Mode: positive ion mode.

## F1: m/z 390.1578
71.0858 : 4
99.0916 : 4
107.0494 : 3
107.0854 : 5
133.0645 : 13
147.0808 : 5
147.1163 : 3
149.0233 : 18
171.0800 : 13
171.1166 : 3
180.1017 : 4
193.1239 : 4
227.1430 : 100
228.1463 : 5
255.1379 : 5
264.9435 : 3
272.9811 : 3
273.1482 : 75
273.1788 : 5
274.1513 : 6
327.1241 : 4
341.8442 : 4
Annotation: Best ion formula, uncertain: C17H28NO7S+. It comes off at 3.2 min.
Peaks:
- m/z 107.0854 C8H11+
- m/z 133.0645 C9H9O+
- m/z 147.0808 C10H11O+
- m/z 149.0233 C8H5O3+
- m/z 171.0800 C12H11O+
- m/z 227.1430 C16H19O+

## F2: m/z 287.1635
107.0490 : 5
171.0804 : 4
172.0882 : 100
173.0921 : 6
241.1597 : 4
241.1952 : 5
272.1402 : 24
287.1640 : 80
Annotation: Best ion formula, uncertain: C18H23O3+. It comes off at 4.0 min.
Peaks:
- m/z 107.0490 C7H7O+
- m/z 171.0804 C12H11O+
- m/z 172.0882 C12H12O+•
- m/z 272.1402 C17H20O3+•
- m/z 287.1640 C18H23O3+ precursor

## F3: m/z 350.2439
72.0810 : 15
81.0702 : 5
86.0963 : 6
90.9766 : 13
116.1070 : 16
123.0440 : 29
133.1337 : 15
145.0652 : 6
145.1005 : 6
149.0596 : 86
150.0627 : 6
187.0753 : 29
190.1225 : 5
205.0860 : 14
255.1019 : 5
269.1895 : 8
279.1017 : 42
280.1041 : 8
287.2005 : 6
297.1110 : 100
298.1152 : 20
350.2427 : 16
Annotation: C19H32N3O3+; most likely C19H31N3O3 as [M+H]+. No structure assigned. Likely class: Carboxylic acids and derivatives. This scan alone may not settle the call. It comes off at 2.7 min.
Peaks:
- m/z 72.0810 C4H10N+
- m/z 81.0702 C6H9+
- m/z 86.0963 C5H12N+
- m/z 116.1070 C6H14NO+
- m/z 123.0440 C7H7O2+
- m/z 133.1337 C6H17N2O+
- m/z 145.0652 C10H9O+
- m/z 145.1005 C11H13+
- m/z 149.0596 C9H9O2+
- m/z 187.0753 C12H11O2+
- m/z 190.1225 C12H16NO+
- m/z 205.0860 C12H13O3+
- m/z 350.2427 C19H32N3O3+ precursor

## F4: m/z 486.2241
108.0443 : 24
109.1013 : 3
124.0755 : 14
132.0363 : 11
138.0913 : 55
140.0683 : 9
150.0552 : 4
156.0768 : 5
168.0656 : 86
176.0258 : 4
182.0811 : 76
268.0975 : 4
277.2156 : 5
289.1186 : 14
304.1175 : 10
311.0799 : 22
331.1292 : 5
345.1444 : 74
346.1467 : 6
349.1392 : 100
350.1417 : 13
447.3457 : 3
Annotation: Small ions: 168.0656 C8H10NO3+, 138.0913 C8H12NO+, 124.0755 C7H10NO+, 108.0443 C6H6NO+. No confident formula. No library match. It comes off at 3.6 min.

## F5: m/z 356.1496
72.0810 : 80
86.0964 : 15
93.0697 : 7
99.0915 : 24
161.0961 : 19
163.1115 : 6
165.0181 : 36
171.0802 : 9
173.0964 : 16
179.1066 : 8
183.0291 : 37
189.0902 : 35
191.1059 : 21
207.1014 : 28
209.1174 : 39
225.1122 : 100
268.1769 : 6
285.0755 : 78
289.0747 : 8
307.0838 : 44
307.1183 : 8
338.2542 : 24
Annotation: Formula candidates: C20H22NO5+ (75% of fragment height). The first would be C20H21NO5 as [M+H]+. If C20H22NO5+: fragments: 285.0755 C16H13O5+, 225.1122 C12H17O4+, 209.1174 C12H17O3+, 207.1014 C12H15O3+, 191.1059 C12H15O2+, 189.0902 C12H13O2+, 183.0291 C8H7O5+, 179.1066 C11H15O2+, 173.0964 C12H13O+, 171.0802 C12H11O+, 165.0181 C8H5O4+, 163.1115 C11H15O+, 161.0961 C11H13O+, 93.0697 C7H9+, 86.0964 C5H12N+, 72.0810 C4H10N+. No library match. It comes off at 3.3 min.

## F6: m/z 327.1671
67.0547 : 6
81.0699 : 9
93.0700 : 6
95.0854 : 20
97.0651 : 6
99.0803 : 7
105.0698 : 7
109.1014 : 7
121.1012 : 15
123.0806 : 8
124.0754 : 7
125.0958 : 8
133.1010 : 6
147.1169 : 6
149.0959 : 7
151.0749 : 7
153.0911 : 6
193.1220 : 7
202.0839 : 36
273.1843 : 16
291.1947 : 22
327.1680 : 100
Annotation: Small ions: 153.0911 C9H13O2+, 149.0959 C10H13O+, 147.1169 C11H15+, 133.1010 C10H13+, 125.0958 C8H13O+, 124.0754 C7H10NO+, 123.0806 C8H11O+, 121.1012 C9H13+, 109.1014 C8H13+, 105.0698 C8H9+, 99.0803 C6H11O+, 97.0651 C6H9O+, 95.0854 C7H11+, 93.0700 C7H9+, 81.0699 C6H9+, 67.0547 C5H7+. No confident formula. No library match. It comes off at 4.0 min.

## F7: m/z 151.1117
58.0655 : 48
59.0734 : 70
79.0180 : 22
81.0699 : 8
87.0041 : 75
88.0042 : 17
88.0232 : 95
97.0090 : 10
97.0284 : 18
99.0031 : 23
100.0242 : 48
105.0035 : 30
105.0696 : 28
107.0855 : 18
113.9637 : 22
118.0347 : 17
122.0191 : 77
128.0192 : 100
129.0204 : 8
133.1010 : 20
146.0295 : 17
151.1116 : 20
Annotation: Ion formula C10H15O+; adduct and structure open. Another ion of the same compound would help confirm this. Some main peaks are unassigned, so the spectrum may be mixed. It comes off at 3.2 min.

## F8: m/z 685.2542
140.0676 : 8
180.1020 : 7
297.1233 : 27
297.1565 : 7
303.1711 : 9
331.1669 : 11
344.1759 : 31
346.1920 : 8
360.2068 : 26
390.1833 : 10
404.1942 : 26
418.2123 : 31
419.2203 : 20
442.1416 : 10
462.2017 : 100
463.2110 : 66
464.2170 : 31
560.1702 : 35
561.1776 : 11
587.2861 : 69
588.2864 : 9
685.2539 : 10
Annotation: C33H41N4O10S+; most likely C33H40N4O10S as [M+H]+. No structure assigned. It comes off at 3.3 min.
Peaks:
- m/z 180.1020 C10H14NO2+
- m/z 297.1565 C13H21N4O4+
- m/z 303.1711 C17H23N2O3+
- m/z 331.1669 C21H21N3O+•
- m/z 344.1759 C22H22N3O+
- m/z 360.2068 C23H26N3O+
- m/z 390.1833 C25H26O4+•
- m/z 418.2123 C25H28N3O3+
- m/z 462.2017 C26H28N3O5+
- m/z 560.1702 C26H30N3O9S+
- m/z 587.2861 C33H39N4O6+
- m/z 685.2539 C33H41N4O10S+ precursor
Possible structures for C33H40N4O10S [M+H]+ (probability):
- CCC1=C(C)C(=CC2=NC(=Cc3[nH]c(CC4NC(=O)C(C)=C4C(C)OS(=O)(=O)O)c(C)c3CCC(=O)O)C(CCC(=O)O)=C2C)NC1=O (in silico): 0.10
- not listed: 0.90

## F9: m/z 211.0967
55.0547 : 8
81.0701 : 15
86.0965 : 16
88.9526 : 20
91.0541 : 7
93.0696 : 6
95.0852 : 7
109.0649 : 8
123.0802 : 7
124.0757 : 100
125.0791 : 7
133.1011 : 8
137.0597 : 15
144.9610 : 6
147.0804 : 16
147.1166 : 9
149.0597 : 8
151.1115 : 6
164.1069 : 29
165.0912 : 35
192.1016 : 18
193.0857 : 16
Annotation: Neutral losses: H2O to 193.0857, CH2O2 to 165.0912, CH2O2 + H2O to 147.0804. Small ions: 165.0912 C10H13O2+, 151.1115 C10H15O+, 137.0597 C8H9O2+, 133.1011 C10H13+, 123.0802 C8H11O+, 109.0649 C7H9O+, 95.0852 C7H11+, 93.0696 C7H9+, 91.0541 C7H7+, 81.0701 C6H9+, 55.0547 C4H7+. No confident formula. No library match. It comes off at 3.0 min.

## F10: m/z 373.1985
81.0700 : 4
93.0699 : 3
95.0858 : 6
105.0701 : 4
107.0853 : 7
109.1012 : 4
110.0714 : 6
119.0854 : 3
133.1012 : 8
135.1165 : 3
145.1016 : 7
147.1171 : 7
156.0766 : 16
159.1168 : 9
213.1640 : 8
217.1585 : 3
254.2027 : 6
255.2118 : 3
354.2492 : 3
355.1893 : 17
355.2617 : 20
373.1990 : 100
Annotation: C20H30NaO5+; most likely C20H30O5 as [M+Na]+. No structure assigned. It comes off at 3.9 min.
Peaks:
- m/z 81.0700 C6H9+
- m/z 93.0699 C7H9+
- m/z 95.0858 C7H11+
- m/z 105.0701 C8H9+
- m/z 107.0853 C8H11+
- m/z 109.1012 C8H13+
- m/z 119.0854 C9H11+
- m/z 133.1012 C10H13+
- m/z 135.1165 C10H15+
- m/z 145.1016 C11H13+
- m/z 147.1171 C11H15+
- m/z 159.1168 C12H15+
- m/z 213.1640 C16H21+
- m/z 217.1585 C15H21O+
- m/z 254.2027 C19H26+•
- m/z 373.1990 C20H30NaO5+ precursor

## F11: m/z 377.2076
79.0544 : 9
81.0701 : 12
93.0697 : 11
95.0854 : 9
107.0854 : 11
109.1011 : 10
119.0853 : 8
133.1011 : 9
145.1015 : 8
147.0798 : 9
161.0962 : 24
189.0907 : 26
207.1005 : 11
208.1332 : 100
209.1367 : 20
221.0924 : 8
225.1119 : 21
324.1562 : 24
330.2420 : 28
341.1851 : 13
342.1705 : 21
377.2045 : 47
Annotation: Best ion formula, uncertain: C20H29N2O5+. This scan alone may not settle the call. It comes off at 3.5 min.
Peaks:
- m/z 79.0544 C6H7+
- m/z 81.0701 C6H9+
- m/z 93.0697 C7H9+
- m/z 95.0854 C7H11+
- m/z 107.0854 C8H11+
- m/z 109.1011 C8H13+
- m/z 119.0853 C9H11+
- m/z 133.1011 C10H13+
- m/z 145.1015 C11H13+
- m/z 147.0798 C10H11O+
- m/z 161.0962 C11H13O+
- m/z 189.0907 C12H13O2+
- m/z 208.1332 C12H18NO2+
- m/z 221.0924 C11H13N2O3+
- m/z 225.1119 C12H17O4+
- m/z 341.1851 C20H25N2O3+
- m/z 342.1705 C20H24NO4+
- m/z 377.2045 C20H29N2O5+ precursor

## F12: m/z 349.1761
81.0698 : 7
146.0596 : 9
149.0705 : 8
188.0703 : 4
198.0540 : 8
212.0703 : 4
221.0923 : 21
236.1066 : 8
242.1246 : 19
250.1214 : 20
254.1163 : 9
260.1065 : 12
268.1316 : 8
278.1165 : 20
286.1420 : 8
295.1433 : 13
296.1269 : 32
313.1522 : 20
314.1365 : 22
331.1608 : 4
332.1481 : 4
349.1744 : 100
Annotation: Small ions: 149.0705 C8H9N2O+, 146.0596 C9H8NO+, 81.0698 C6H9+. No confident formula. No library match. It comes off at 2.8 min.

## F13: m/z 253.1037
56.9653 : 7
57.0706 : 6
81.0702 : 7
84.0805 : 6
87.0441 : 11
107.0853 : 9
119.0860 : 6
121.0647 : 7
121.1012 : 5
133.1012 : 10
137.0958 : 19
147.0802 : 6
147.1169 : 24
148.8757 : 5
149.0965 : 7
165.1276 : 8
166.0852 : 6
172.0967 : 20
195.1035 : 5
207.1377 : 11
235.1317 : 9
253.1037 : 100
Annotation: Small ions: 137.0958 C9H13O+, 121.1012 C9H13+, 107.0853 C8H11+, 87.0441 C4H7O2+, 81.0702 C6H9+. No confident formula. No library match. It comes off at 3.1 min.

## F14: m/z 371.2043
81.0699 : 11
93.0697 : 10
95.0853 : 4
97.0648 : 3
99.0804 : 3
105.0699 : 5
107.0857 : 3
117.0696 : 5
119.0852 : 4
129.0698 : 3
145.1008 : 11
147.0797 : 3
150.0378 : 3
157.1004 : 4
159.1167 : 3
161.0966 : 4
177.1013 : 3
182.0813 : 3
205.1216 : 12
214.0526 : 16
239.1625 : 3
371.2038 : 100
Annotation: Neutral losses: C5H8O4 to 239.1625. Small ions: 159.1167 C12H15+, 145.1008 C11H13+, 129.0698 C10H9+, 119.0852 C9H11+, 117.0696 C9H9+, 107.0857 C8H11+, 105.0699 C8H9+, 99.0804 C6H11O+, 97.0648 C6H9O+, 95.0853 C7H11+, 93.0697 C7H9+, 81.0699 C6H9+. No confident formula. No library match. It comes off at 3.4 min.

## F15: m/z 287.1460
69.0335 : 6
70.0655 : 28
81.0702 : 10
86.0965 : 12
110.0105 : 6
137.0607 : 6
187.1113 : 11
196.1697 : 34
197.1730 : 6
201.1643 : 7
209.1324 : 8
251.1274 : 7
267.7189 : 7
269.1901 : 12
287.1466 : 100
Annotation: Small ions: 86.0965 C5H12N+, 81.0702 C6H9+, 70.0655 C4H8N+, 69.0335 C4H5O+. Often a marker: 86.0965 (leucine or isoleucine immonium), 70.0655 (proline immonium); isomers are possible. No confident formula. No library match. It comes off at 2.5 min.

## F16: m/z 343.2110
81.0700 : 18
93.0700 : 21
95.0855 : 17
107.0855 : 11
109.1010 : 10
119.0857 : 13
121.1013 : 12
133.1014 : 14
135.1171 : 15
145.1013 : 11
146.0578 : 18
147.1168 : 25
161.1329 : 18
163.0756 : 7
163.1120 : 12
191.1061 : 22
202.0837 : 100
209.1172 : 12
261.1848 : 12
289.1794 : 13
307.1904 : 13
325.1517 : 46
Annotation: Best ion formula, uncertain: C18H31O6+. It comes off at 3.6 min.
Peaks:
- m/z 81.0700 C6H9+
- m/z 93.0700 C7H9+
- m/z 95.0855 C7H11+
- m/z 107.0855 C8H11+
- m/z 109.1010 C8H13+
- m/z 119.0857 C9H11+
- m/z 121.1013 C9H13+
- m/z 133.1014 C10H13+
- m/z 135.1171 C10H15+
- m/z 145.1013 C11H13+
- m/z 147.1168 C11H15+
- m/z 161.1329 C12H17+
- m/z 163.0756 C10H11O2+
- m/z 163.1120 C11H15O+
- m/z 209.1172 C12H17O3+
- m/z 261.1848 C17H25O2+
- m/z 289.1794 C18H25O3+
- m/z 307.1904 C18H27O4+

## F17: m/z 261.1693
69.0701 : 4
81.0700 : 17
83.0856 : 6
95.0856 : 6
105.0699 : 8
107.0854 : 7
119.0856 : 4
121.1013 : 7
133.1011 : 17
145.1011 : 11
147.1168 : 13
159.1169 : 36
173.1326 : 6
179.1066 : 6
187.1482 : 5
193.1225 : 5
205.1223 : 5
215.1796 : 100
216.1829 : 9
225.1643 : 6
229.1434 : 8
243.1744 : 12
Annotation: Ion formula C13H25O5+; adduct and structure open. This scan alone may not settle the call. It comes off at 4.1 min.

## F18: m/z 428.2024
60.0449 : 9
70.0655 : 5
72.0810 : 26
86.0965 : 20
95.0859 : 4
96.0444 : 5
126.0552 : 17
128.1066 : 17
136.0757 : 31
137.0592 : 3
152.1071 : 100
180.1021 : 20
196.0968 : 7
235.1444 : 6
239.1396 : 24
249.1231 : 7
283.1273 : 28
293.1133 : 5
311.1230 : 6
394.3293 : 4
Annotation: Formula candidates: C19H30N3O8+ (90% of fragment height). The first would be C19H29N3O8 as [M+H]+. If C19H30N3O8+: fragment formulas: 311.1230 C14H19N2O6+, 293.1133 C14H17N2O5+, 249.1231 C13H17N2O3+, 239.1396 C12H19N2O3+, 235.1444 C13H19N2O2+, 196.0968 C10H14NO3+, 180.1021 C10H14NO2+, 152.1071 C9H14NO+, 136.0757 C8H10NO+, 128.1066 C7H14NO+, 126.0552 C6H8NO2+, 96.0444 C5H6NO+, 86.0965 C5H12N+, 72.0810 C4H10N+, 70.0655 C4H8N+, 60.0449 C2H6NO+. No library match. It comes off at 3.0 min.

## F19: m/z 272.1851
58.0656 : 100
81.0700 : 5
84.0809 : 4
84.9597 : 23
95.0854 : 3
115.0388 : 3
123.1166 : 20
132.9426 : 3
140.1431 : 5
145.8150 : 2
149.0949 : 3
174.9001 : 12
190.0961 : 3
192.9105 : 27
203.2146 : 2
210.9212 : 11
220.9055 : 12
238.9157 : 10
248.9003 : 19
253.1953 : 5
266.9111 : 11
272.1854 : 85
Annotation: C14H26NO4+; most likely C14H25NO4 as [M+H]+. No structure assigned. It comes off at 2.2 min.

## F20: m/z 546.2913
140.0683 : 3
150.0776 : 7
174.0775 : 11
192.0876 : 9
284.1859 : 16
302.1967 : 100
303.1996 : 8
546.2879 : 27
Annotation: Small ions: 174.0775 C8H8N5+, 150.0776 C6H8N5+. No confident formula. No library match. It comes off at 3.8 min.

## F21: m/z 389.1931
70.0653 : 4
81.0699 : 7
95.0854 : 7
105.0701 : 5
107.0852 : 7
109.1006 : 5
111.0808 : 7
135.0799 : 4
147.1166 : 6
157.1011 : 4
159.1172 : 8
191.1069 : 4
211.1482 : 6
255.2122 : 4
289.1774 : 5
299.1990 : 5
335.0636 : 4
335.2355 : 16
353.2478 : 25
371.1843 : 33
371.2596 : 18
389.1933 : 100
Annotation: Small ions: 159.1172 C12H15+, 157.1011 C12H13+, 147.1166 C11H15+, 111.0808 C7H11O+, 107.0852 C8H11+, 105.0701 C8H9+, 95.0854 C7H11+, 81.0699 C6H9+, 70.0653 C4H8N+. No confident formula. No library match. It comes off at 3.5 min.

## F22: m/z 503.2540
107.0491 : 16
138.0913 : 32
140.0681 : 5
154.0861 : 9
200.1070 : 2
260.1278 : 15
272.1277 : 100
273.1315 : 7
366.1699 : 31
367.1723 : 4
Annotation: Best ion formula, uncertain: C30H35N2O5+. It comes off at 3.7 min.
Peaks:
- m/z 107.0491 C7H7O+
- m/z 138.0913 C8H12NO+
- m/z 154.0861 C8H12NO2+
- m/z 260.1278 C15H18NO3+
- m/z 272.1277 C16H18NO3+
- m/z 366.1699 C22H24NO4+

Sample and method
Organism: Mus musculus
Acquired on: Q Exactive
Study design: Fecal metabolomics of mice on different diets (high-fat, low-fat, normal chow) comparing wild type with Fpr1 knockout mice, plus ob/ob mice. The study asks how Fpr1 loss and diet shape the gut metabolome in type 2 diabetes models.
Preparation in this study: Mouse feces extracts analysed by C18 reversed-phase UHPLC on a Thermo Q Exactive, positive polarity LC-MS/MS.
Genotype: wild type
Material: feces
Medium: low-fat diet
Project: SEED - Fpr1
